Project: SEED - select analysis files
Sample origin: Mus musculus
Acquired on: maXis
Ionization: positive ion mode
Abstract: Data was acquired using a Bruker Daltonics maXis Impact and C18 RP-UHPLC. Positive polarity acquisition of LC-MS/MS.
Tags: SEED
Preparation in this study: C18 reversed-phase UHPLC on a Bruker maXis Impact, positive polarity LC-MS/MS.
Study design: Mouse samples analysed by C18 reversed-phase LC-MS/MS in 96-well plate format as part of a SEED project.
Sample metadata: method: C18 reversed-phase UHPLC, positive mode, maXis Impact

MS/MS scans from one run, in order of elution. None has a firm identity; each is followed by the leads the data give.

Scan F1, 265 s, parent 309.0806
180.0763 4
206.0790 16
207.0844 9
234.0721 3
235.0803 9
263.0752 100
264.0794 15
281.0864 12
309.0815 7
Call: Losses from the precursor: CO to 281.0864, CH2O2 to 263.0752. Formula candidates: C11H17O10+, score 0.77. If right, neutral C11H16O10, [M+H]+. If C11H17O10+: fragment formulas: 281.0864 C10H17O9+, 263.0752 C10H15O8+, 235.0803 C9H15O7+. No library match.

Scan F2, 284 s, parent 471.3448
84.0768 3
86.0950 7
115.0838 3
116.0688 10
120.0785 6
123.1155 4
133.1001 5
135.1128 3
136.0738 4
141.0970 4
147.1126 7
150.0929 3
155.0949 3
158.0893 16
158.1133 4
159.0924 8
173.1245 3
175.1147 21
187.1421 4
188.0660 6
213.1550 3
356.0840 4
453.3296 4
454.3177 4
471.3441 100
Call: Losses from the precursor: NH3 to 454.3177. Low-mass fragments fit 147.1126 C6H15N2O2+, 135.1128 C5H15N2O2+. No confident formula. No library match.

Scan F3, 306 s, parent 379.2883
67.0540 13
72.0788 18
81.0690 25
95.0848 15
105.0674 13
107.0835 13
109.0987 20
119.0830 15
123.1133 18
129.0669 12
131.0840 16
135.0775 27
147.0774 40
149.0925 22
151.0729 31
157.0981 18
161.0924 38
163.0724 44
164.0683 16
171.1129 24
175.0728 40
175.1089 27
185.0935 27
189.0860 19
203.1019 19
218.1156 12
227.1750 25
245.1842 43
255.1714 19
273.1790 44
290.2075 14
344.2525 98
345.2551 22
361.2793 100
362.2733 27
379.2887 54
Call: Low-mass fragments fit 171.1129 C8H15N2O2+, 161.0924 C6H13N2O3+, 149.0925 C5H13N2O3+, 95.0848 C7H11+, 67.0540 C5H7+. No confident formula. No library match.

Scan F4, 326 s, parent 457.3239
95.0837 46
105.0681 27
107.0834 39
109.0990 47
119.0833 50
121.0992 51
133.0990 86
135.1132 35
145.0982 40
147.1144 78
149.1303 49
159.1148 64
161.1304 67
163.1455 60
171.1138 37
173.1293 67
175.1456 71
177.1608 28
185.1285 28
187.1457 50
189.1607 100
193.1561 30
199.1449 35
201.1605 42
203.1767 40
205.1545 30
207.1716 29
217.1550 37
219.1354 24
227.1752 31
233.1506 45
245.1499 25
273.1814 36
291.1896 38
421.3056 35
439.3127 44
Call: Losses from the precursor: H2O to 439.3127. Low-mass fragments fit 135.1132 C5H15N2O2+. No confident formula. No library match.

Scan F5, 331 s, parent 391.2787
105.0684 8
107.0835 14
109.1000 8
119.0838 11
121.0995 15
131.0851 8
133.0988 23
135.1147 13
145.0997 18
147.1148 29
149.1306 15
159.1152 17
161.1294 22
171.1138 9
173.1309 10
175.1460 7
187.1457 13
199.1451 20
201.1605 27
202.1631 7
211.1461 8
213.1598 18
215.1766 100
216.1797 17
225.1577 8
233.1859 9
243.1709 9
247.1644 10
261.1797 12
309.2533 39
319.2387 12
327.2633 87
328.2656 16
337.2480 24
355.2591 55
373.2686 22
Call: Losses from the precursor: H2O to 373.2686, 3 H2O to 337.2480, CH2O2 + H2O to 327.2633. Low-mass fragments fit 131.0851 C10H11+. No confident formula. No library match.

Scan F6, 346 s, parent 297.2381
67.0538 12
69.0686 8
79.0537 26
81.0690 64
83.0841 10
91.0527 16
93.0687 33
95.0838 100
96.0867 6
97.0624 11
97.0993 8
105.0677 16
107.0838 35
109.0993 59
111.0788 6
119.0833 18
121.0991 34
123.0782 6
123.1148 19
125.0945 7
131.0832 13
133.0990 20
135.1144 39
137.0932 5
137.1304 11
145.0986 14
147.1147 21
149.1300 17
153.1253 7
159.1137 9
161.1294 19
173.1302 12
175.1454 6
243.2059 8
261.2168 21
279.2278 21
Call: Losses from the precursor: H2O to 279.2278, 2 H2O to 261.2168. Low-mass fragments fit 79.0537 C6H7+, 67.0538 C5H7+. No confident formula. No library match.

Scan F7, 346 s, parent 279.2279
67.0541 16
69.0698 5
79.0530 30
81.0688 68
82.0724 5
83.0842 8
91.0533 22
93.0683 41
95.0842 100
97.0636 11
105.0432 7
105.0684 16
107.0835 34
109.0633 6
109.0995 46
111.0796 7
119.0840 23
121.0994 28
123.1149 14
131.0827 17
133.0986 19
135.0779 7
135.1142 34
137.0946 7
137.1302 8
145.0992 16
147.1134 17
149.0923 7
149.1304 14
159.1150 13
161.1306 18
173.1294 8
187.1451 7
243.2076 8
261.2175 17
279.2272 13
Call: Losses from the precursor: H2O to 261.2175. Low-mass fragments fit 149.0923 C5H13N2O3+, 69.0698 C5H9+, 67.0541 C5H7+. No confident formula. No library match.

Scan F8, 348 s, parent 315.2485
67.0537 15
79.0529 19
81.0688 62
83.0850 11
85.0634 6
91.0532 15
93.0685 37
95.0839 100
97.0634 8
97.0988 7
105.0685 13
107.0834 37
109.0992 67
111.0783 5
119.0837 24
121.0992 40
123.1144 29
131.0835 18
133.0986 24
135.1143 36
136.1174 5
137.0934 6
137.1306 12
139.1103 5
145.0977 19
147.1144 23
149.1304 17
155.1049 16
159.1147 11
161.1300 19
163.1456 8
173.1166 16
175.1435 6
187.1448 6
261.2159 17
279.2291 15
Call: Losses from the precursor: 3 H2O to 261.2159. Low-mass fragments fit 83.0850 C6H11+, 67.0537 C5H7+. No confident formula. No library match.
